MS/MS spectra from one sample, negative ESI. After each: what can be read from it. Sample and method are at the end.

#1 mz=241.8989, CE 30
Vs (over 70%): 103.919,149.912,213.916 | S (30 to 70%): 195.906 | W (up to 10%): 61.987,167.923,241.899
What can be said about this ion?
Reads as inorganic or metal-containing ion. (p = 0.80). RT 13.2 min.

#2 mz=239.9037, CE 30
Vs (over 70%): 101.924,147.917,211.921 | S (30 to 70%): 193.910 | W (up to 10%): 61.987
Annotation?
Reads as inorganic or metal-containing ion. (p = 0.80). RT 13.2 min.

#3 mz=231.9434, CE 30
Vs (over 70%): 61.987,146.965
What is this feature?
Reads as inorganic or metal-containing ion. (p = 0.80). RT 13.2 min.

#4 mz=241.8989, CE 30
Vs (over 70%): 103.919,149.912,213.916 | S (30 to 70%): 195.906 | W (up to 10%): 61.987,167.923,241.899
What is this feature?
Reads as inorganic or metal-containing ion. (p = 0.80). RT 13.2 min.

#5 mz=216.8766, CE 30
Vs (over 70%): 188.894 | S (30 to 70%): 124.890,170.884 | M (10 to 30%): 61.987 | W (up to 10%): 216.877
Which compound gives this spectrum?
Reads as inorganic or metal-containing ion. (p = 0.80). RT 13.2 min.

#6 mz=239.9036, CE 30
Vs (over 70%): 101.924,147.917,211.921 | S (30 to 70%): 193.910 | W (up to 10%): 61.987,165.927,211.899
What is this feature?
Reads as inorganic or metal-containing ion. (p = 0.80). RT 13.2 min.

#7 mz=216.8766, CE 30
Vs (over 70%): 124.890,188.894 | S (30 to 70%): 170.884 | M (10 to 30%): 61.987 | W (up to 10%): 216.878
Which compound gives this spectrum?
Reads as inorganic or metal-containing ion. (p = 0.80). RT 13.2 min.

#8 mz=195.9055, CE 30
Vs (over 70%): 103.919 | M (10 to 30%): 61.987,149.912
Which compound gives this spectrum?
Reads as inorganic or metal-containing ion. (p = 0.80). RT 13.1 min.

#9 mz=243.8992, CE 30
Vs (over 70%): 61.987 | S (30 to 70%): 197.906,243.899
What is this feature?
Reads as inorganic or metal-containing ion. A better scan would help confirm this. (p = 0.77). RT 13.2 min.

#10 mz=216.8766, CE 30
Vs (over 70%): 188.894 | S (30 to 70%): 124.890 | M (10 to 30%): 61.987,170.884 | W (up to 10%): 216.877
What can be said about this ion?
Reads as inorganic or metal-containing ion. (p = 0.80). RT 13.1 min.

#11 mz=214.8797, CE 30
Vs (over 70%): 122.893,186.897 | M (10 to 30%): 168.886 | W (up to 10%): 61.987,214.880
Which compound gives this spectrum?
Reads as inorganic or metal-containing ion. (p = 0.80). RT 13.2 min.

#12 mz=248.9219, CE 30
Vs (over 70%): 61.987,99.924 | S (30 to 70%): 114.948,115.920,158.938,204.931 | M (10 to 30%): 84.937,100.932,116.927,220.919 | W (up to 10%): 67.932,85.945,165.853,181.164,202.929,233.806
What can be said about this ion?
Reads as inorganic or metal-containing ion. (p = 0.80). RT 13.2 min.

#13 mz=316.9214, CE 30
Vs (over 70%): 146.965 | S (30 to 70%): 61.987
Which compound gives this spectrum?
Reads as inorganic or metal-containing ion. (p = 0.65). RT 13.1 min.

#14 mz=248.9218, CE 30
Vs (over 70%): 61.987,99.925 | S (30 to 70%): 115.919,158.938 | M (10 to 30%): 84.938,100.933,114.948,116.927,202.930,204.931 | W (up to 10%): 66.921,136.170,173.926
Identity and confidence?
Reads as inorganic or metal-containing ion. (p = 0.80). RT 13.1 min.

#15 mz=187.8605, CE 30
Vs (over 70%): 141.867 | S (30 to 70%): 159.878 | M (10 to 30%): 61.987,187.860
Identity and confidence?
Reads as inorganic or metal-containing ion. (p = 0.80). RT 13.2 min.

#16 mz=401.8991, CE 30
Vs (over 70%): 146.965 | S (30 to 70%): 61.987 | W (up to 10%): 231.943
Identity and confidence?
Likely salt cluster ion: N5O15Na4-. (p = 0.97). RT 13.2 min.

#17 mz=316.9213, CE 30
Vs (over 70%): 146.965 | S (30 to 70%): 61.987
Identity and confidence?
Likely salt cluster ion: N4O12Na3-. (p = 0.89). RT 13.2 min.

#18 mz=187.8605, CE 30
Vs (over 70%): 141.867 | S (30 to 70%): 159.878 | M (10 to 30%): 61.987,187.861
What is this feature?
Reads as inorganic or metal-containing ion. (p = 0.80). RT 13.2 min.

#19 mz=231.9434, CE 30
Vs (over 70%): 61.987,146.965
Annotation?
Reads as inorganic or metal-containing ion. (p = 0.80). RT 13.1 min.

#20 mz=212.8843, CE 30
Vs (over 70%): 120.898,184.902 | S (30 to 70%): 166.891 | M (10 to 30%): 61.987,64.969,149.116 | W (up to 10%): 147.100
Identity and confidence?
Reads as inorganic or metal-containing ion. (p = 0.80). RT 13.2 min.

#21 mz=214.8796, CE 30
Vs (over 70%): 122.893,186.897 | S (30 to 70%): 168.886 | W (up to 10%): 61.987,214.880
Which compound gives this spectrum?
Reads as inorganic or metal-containing ion. (p = 0.80). RT 13.2 min.

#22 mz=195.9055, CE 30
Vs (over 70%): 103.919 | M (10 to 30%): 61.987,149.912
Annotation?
Reads as inorganic or metal-containing ion. (p = 0.80). RT 13.2 min.

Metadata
Sample origin: Arabidopsis thaliana
Acquired on: Thermo Q Exactive HF hybrid Orbitrap
Run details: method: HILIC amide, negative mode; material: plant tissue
Title: Arabidopsis Nit1 knockout metabolomics
